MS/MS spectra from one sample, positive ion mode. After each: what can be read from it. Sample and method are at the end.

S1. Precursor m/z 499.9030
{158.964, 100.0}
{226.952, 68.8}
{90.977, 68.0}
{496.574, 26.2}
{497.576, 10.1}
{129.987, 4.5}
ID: Likely inorganic or metal-containing ion. Estimated probability 0.80. Observed at 696 s.

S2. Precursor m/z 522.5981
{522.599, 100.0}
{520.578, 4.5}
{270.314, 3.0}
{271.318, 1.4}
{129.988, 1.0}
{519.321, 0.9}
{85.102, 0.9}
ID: Ion formula C36H76N+; adduct and structure open. Observed at 704 s.

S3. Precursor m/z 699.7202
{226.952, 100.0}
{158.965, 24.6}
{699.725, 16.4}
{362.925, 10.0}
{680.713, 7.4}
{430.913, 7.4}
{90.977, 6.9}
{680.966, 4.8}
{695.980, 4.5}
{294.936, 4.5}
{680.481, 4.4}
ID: Likely inorganic or metal-containing ion. Estimated probability 0.80. Observed at 699 s.

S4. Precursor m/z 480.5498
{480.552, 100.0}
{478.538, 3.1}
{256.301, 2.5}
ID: Ion formula C33H70N+; adduct and structure open. Observed at 686 s.

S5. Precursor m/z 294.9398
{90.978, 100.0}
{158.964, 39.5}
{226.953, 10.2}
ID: Likely inorganic or metal-containing ion. Estimated probability 0.80. Observed at 731 s.

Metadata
Acquired on: impact
Run details: method: C18 RP-UHPLC, positive mode, Bruker Maxis Impact; run type: blank
Title: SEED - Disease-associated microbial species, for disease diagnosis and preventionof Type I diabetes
